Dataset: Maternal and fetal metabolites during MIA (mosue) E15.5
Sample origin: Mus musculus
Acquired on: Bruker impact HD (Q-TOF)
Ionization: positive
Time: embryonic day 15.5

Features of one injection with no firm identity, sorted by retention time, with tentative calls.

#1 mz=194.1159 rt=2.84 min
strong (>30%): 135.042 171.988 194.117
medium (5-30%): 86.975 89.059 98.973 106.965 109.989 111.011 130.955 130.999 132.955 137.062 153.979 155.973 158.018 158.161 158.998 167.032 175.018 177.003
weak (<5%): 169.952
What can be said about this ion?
Tentative composition C11H16NO2+. This scan alone may not settle the call. Some main peaks are unassigned, so the spectrum may be mixed.

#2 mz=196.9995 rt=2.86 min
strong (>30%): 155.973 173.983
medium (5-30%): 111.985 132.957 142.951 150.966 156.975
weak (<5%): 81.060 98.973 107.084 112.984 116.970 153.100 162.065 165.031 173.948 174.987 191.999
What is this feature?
Likely inorganic or metal-containing ion.

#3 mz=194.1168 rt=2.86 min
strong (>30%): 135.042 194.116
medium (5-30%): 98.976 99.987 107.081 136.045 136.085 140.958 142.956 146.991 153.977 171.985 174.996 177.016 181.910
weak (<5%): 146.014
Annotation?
Tentative composition C11H16NO2+.

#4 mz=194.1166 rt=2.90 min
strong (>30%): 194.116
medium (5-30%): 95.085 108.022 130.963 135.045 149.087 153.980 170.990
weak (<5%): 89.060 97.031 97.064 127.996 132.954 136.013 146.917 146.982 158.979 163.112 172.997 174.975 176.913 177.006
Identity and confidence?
Tentative composition C11H16NO2+.

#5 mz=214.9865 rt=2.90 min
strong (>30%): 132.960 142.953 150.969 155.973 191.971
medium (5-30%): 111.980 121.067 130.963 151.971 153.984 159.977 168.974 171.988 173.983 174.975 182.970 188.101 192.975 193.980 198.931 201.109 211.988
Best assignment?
Likely inorganic or metal-containing ion.

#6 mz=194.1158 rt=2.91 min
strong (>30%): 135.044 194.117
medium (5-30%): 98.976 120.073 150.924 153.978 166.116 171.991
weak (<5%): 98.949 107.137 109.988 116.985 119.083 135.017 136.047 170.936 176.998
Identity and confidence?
Tentative composition C11H16NO2+. This scan alone may not settle the call.

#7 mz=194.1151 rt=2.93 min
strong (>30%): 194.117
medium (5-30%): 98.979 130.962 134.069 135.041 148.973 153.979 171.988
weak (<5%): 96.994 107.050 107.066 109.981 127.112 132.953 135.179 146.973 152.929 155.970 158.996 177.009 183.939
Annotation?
Losses from the precursor: C3H9N to 135.041.

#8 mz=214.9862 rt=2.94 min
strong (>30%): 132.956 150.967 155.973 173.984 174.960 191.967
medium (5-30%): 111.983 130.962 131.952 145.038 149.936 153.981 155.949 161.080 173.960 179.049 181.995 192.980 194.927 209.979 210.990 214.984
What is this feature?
Likely inorganic or metal-containing ion.

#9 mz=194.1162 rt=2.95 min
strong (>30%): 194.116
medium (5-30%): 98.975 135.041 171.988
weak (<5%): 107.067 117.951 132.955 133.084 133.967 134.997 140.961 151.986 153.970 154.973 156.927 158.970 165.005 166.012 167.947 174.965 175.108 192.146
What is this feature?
Tentative composition C11H16NO2+. This scan alone may not settle the call.

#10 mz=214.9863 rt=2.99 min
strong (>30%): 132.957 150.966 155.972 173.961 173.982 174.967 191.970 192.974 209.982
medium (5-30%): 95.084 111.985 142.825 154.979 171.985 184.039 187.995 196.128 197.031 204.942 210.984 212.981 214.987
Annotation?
Likely inorganic or metal-containing ion.

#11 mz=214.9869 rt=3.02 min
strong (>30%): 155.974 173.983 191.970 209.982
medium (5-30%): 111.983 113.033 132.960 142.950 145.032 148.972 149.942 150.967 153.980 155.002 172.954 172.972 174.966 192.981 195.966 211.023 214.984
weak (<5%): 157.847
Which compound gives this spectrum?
Likely inorganic or metal-containing ion.

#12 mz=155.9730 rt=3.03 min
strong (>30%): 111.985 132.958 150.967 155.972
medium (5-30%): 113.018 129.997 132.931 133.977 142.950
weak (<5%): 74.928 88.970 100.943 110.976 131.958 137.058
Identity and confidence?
Likely inorganic or metal-containing ion.

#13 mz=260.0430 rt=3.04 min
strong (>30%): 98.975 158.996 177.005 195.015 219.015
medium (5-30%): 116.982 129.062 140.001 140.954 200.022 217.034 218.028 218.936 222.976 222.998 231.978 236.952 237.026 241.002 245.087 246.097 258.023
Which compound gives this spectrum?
Likely calcium adduct ion: CaC8H14NO6+.

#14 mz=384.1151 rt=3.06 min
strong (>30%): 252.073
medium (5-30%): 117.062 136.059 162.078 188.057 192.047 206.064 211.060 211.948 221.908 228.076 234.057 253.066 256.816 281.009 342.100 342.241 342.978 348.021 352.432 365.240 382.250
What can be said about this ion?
Losses from the precursor: C5H8O4 to 252.073. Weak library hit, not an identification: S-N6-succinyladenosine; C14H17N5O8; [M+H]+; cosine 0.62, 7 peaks.

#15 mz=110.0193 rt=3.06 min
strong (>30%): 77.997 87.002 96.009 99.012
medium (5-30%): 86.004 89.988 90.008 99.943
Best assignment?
Likely magnesium adduct ion: MgC2H7O2Na+.

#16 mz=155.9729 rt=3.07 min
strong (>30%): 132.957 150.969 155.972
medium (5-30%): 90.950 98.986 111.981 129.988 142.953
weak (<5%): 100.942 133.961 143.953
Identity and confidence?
Likely inorganic or metal-containing ion.

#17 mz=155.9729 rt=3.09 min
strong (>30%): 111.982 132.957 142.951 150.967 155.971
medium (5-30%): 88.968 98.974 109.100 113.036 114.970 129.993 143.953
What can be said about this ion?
Likely inorganic or metal-containing ion.

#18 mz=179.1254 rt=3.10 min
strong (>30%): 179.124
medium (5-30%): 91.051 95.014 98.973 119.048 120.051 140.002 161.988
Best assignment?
Tentative composition C11H16NO+. The selected precursor is its M+1 isotope peak.

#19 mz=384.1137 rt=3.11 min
strong (>30%): 252.072 [C9H10N5O4+ from *n1cnc2c(NC(CC(=O)O)C(=O)O)ncnc21] 384.111 [C14H18N5O8+ precursor]
medium (5-30%): 167.139 188.058 [C10H8N2O2+•] 192.049 [C6H10NO6+ (loss of C8H8N4O2)] 195.008 198.978 206.065 227.994 231.982 257.052 [C8H9N4O6+ (loss of C6H9NO2)] 300.947 312.063 316.947 317.166 320.889 323.111 325.852 328.210 341.225 377.026
weak (<5%): 292.958
What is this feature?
Likely S-N6-succinyladenosine, O=C(O)CC(Nc1ncnc2c1ncn2C1OC(CO)C(O)C1O)C(=O)O (C14H17N5O8, [M+H]+).
Ranked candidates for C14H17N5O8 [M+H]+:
- 0.79 S-N6-succinyladenosine, O=C(O)CC(Nc1ncnc2c1ncn2C1OC(CO)C(O)C1O)C(=O)O
- 0.21 other

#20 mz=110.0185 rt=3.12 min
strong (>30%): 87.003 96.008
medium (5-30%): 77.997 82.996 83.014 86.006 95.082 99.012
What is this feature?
Likely magnesium adduct ion: MgC2H7O2Na+. This scan alone may not settle the call.

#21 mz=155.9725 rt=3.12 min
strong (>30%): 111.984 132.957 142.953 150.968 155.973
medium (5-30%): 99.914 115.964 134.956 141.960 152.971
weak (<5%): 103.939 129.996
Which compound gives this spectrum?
Likely inorganic or metal-containing ion.

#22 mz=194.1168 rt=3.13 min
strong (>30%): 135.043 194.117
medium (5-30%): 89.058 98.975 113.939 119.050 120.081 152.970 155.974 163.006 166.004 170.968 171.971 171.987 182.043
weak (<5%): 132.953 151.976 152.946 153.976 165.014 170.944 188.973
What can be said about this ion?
Likely formula C11H15NO2 ([M+H]+, ion C11H16NO2+).
